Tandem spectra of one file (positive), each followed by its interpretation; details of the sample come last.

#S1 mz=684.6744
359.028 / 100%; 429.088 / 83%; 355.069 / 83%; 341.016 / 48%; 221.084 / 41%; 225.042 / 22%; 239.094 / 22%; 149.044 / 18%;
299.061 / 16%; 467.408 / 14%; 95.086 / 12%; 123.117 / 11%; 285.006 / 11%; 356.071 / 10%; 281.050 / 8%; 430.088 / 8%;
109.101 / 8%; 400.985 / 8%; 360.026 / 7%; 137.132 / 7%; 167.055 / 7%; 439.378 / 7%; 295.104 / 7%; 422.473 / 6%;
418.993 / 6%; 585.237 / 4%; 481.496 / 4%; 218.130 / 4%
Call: Reads as siloxane background ion. Confidence 0.95. Elutes at 4253 s.

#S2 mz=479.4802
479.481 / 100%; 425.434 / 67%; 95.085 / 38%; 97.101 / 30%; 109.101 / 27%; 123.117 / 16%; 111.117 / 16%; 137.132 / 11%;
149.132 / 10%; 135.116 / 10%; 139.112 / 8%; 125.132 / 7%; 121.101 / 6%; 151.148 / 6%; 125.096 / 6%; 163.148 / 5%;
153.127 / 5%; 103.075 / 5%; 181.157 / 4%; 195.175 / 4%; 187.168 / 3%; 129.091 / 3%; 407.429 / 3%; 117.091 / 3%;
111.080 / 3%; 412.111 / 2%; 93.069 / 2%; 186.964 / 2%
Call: Ion formula probably C32H63O2+. Confidence 0.58. Elutes at 4263 s.
Fragment ions: 479.481 C32H63O2+ (precursor); 425.434 C28H57O2+ (loss of C4H6); 195.175 C13H23O+; 163.148 C12H19+; 153.127 C10H17O+; 151.148 C11H19+; 149.132 C11H17+; 139.112 C9H15O+; 137.132 C10H17+; 135.116 C10H15+; 129.091 C7H13O2+; 125.132 C9H17+; 125.096 C8H13O+; 123.117 C9H15+; 121.101 C9H13+; 117.091 C6H13O2+; 111.117 C8H15+; 111.080 C7H11O+; 109.101 C8H13+; 103.075 C5H11O2+; 97.101 C7H13+; 95.085 C7H11+

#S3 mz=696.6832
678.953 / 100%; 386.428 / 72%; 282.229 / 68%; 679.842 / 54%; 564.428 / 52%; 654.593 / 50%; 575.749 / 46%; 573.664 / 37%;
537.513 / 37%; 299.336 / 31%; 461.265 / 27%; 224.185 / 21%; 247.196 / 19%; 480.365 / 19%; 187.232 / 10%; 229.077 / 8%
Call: Ion formula C44H90NO4+; adduct and structure open. This scan alone may not settle the call. Elutes at 4271 s.

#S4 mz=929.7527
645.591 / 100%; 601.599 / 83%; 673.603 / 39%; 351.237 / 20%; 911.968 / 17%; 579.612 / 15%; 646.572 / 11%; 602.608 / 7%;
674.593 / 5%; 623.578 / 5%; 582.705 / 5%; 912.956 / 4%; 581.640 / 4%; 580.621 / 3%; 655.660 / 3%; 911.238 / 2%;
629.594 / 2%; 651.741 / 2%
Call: Ion formula C59H102NaO6+; adduct and structure open. This scan alone may not settle the call. Elutes at 4272 s.

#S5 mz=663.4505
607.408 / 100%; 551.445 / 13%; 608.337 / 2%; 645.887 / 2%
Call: Ion formula C42H64O4P+; adduct and structure open. This scan alone may not settle the call. Elutes at 4274 s.

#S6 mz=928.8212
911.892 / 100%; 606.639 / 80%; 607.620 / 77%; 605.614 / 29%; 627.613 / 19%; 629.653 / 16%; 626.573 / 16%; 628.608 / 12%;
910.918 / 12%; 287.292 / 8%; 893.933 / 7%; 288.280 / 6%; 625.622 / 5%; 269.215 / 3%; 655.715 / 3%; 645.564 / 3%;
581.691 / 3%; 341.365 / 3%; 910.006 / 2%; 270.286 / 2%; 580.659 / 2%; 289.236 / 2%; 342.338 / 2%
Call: Ion formula probably C59H108NO6+. What was isolated is the M+2 isotope of that ion. Elutes at 4286 s.

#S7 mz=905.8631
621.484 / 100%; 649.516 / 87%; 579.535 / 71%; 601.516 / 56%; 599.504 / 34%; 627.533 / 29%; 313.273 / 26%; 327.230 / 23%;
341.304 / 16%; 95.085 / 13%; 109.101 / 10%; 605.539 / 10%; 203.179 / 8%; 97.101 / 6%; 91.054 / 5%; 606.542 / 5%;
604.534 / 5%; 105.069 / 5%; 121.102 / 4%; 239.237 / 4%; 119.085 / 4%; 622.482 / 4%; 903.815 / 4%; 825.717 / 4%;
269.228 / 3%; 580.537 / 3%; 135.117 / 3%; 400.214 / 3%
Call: Ion formula probably C57H113N2O5+. This ion alone may not settle the call. Elutes at 4286 s.

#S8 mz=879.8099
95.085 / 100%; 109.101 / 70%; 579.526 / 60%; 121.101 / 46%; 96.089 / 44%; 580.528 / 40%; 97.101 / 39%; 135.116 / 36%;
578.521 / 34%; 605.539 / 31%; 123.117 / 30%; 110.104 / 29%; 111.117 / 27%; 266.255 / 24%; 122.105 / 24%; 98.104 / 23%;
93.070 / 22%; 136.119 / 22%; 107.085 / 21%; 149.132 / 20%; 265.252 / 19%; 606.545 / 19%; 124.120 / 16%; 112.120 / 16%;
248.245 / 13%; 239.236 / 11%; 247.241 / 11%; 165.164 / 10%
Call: Ion formula probably C54H107N2O6+. This scan alone may not settle the call. Confidence 0.73. Elutes at 4287 s.
Fragment ions: 606.545 C38H72NO4+; 605.539 C38H71NO4+•; 580.528 C36H70NO4+; 265.252 C18H33O+; 247.241 C18H31+; 239.236 C16H31O+; 165.164 C12H21+; 149.132 C11H17+; 135.116 C10H15+; 123.117 C9H15+; 121.101 C9H13+; 111.117 C8H15+; 109.101 C8H13+; 107.085 C8H11+; 97.101 C7H13+; 95.085 C7H11+; 93.070 C7H9+

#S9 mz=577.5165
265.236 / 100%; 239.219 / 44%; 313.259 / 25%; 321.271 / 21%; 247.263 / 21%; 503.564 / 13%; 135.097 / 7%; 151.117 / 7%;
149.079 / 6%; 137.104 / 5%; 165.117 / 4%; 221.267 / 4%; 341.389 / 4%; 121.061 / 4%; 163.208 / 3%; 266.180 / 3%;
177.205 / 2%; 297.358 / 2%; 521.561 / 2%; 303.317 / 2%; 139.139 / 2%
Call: Ion formula C37H69O4+; adduct and structure open. This scan alone may not settle the call. Elutes at 4292 s.

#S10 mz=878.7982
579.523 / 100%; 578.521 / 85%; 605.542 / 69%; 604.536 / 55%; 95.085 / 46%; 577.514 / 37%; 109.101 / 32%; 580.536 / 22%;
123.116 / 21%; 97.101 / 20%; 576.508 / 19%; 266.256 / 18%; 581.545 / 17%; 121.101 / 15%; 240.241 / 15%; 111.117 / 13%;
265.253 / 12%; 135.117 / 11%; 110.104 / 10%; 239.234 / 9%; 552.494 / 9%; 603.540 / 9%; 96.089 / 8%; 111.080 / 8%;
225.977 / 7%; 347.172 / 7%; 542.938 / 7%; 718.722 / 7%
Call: Small ions: 135.117 C10H15+, 123.116 C9H15+, 121.101 C9H13+, 111.117 C8H15+, 109.101 C8H13+, 97.101 C7H13+, 95.085 C7H11+. Elutes at 4298 s.

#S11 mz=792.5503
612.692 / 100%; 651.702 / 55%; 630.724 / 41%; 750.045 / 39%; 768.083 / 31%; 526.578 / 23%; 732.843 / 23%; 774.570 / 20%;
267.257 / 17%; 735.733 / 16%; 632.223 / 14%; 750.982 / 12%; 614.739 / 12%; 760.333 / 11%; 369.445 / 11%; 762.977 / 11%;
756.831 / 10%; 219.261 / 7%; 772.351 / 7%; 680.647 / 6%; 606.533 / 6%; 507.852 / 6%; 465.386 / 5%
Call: Ion formula C45H79NO8P+; adduct and structure open. This scan alone may not settle the call. Elutes at 4307 s.

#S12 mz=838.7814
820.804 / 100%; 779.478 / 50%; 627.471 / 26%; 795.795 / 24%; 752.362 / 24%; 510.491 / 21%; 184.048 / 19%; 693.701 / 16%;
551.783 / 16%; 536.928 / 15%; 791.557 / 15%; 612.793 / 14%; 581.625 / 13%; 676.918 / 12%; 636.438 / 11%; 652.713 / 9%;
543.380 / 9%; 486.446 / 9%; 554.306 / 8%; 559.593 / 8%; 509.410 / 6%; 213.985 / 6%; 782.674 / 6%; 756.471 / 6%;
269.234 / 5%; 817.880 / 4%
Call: Ion formula probably C52H104NO6+. Elutes at 4311 s.

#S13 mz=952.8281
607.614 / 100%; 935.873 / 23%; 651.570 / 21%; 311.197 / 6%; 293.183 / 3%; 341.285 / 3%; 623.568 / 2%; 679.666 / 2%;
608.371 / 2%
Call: Ion formula C61H110NO6+; adduct and structure open. This scan alone may not settle the call. Elutes at 4313 s.

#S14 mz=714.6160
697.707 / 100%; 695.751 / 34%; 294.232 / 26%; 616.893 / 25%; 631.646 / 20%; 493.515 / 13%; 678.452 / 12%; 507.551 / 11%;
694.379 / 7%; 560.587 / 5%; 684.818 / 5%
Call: Ion formula probably C49H80NO2+. This scan alone may not settle the call. Elutes at 4318 s.

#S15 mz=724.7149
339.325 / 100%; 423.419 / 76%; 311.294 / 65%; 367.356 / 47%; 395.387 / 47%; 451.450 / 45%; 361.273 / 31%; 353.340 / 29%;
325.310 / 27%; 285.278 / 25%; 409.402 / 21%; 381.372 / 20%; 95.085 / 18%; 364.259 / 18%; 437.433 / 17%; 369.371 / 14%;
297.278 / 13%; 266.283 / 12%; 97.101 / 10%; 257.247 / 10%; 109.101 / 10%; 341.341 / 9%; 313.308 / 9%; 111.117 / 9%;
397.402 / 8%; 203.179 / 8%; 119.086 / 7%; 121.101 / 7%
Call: [M+NH4]+ of C46H90O4; a weak lead is 2-hexadecanoyloxytetradecyl hexadecanoate, CCCCCCCCCCCCCCCC(=O)OCC(CCCCCCCCCCCC)OC(=O)CCCCCCCCCCCCCCC or something close to it. Confidence 0.51. Elutes at 4319 s.
Fragment ions: 451.450 C30H59O2+; 437.433 C29H57O2+; 423.419 C28H55O2+; 409.402 C27H53O2+; 397.402 C26H53O2+; 395.387 C26H51O2+; 381.372 C25H49O2+; 369.371 C24H49O2+; 367.356 C24H47O2+; 353.340 C23H45O2+; 341.341 C22H45O2+; 339.325 C22H43O2+; 325.310 C21H41O2+; 313.308 C20H41O2+; 311.294 C20H39O2+; 297.278 C19H37O2+; 285.278 C18H37O2+; 266.283 C18H36N+; 257.247 C16H33O2+; 203.179 C15H23+; 121.101 C9H13+; 119.086 C9H11+; 111.117 C8H15+; 109.101 C8H13+; 97.101 C7H13+; 95.085 C7H11+

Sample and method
Organism or sample type: Mus musculus
Mass spectrometer: LTQ Orbitrap Velos
Method: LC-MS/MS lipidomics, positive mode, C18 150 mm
Extract: MPLEx chloroform/methanol, lipid phase
Treatment: wild-type West Nile virus
Strain: C57BL/6J
Time: 2 days
Material: brain cortex
Data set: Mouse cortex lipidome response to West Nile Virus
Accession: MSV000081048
